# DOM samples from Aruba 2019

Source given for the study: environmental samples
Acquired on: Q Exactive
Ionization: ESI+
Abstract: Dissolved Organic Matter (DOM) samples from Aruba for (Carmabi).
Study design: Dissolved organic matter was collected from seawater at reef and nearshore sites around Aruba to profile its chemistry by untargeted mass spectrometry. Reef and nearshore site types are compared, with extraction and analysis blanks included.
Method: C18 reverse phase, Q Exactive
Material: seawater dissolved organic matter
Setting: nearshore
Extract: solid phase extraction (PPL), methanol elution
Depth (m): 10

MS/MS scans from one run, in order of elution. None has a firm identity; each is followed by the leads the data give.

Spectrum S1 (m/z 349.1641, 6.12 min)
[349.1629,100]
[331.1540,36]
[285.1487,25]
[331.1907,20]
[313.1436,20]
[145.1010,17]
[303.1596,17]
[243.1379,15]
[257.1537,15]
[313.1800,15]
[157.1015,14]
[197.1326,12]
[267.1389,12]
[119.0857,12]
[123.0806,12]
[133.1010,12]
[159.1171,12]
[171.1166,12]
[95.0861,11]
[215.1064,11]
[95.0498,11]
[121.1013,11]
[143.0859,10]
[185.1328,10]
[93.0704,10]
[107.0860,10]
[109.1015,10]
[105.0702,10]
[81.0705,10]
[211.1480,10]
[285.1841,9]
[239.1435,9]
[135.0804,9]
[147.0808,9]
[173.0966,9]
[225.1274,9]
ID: Mass differences fit H2O to 331.1540, 2 H2O to 313.1436, CH2O2 to 303.1596, CH2O2 + H2O to 285.1487. Small ions: 157.1015 C12H13+, 145.1010 C11H13+, 119.0857 C9H11+. Formula: undetermined. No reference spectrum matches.

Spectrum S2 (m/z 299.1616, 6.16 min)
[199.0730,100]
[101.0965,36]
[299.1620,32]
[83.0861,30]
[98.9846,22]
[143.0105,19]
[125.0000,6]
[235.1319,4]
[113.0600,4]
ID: Tentatively Bis(2-butoxyethyl) hydrogen phosphate, CCCCOCCOP(=O)(O)OCCOCCCC (C12H27O6P, [M+H]+). Likely class: Organic phosphoric acids and derivatives.
Candidates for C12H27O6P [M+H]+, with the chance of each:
Bis(2-butoxyethyl) hydrogen phosphate, CCCCOCCOP(=O)(O)OCCOCCCC (0.60)
not listed (0.40)

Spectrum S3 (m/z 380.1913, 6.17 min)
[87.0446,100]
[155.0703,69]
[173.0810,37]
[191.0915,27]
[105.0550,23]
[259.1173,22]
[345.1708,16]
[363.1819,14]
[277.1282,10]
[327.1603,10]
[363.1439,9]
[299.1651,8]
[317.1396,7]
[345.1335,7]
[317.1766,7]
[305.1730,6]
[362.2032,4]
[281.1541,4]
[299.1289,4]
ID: Tentatively CC(O)CC(=O)OC(C)CC(=O)OC(C)CC(=O)OC(C)CC(=O)O (C16H26O9, [M+NH4]+). Likely class: Carboxylic acids and derivatives.
Candidates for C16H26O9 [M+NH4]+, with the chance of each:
CC(O)CC(=O)OC(C)CC(=O)OC(C)CC(=O)OC(C)CC(=O)O (0.69)
not listed (0.31)

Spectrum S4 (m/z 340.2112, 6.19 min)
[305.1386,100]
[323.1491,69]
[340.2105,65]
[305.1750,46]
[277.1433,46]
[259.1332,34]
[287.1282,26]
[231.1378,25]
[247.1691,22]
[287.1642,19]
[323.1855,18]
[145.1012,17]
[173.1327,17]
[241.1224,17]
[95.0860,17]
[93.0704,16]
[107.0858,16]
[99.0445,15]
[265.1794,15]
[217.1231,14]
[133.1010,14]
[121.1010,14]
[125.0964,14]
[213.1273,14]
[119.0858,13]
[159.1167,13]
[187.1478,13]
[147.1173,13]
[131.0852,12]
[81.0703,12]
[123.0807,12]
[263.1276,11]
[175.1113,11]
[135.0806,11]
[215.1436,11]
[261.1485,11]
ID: Mass differences fit NH3 to 323.1855, H2O + NH3 to 305.1750, C2H5NO2 to 265.1794. Tentative composition C18H30NO5+.

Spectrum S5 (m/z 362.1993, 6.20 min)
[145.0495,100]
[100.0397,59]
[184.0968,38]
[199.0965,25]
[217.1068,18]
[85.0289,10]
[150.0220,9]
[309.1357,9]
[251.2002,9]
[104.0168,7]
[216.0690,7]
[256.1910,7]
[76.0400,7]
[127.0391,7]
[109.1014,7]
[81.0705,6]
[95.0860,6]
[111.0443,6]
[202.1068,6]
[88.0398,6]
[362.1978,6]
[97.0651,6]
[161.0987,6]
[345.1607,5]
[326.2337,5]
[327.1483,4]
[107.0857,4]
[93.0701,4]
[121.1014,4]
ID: Likely formula C17H31NO5S ([M+H]+, ion C17H32NO5S+). This scan alone may not settle the call.

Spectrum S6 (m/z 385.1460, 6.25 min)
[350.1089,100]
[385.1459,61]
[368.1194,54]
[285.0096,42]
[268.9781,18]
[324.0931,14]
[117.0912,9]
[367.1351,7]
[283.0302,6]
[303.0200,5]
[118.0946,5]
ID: Tentative composition C16H26NaO9+. This scan alone may not settle the call.

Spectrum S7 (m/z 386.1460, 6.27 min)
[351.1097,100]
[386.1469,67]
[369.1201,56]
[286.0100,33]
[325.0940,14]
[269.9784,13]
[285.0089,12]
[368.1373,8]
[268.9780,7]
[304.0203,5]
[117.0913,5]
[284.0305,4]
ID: Mass differences fit NH3 to 369.1201, H2O + NH3 to 351.1097. Formula: undetermined. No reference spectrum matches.

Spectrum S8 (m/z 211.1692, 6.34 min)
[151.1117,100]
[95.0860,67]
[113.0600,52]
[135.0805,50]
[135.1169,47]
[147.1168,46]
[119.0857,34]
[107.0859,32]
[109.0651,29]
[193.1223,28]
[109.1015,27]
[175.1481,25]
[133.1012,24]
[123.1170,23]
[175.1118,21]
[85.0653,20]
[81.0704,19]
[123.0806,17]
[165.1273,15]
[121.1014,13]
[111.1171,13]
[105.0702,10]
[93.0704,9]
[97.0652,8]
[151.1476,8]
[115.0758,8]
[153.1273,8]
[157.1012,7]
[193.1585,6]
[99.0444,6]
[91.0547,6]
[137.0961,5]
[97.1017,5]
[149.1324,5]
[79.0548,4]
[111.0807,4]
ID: Mass differences fit 2 H2O to 175.1481, C2H6O to 165.1273. Likely formula C13H22O2 ([M+H]+, ion C13H23O2+).
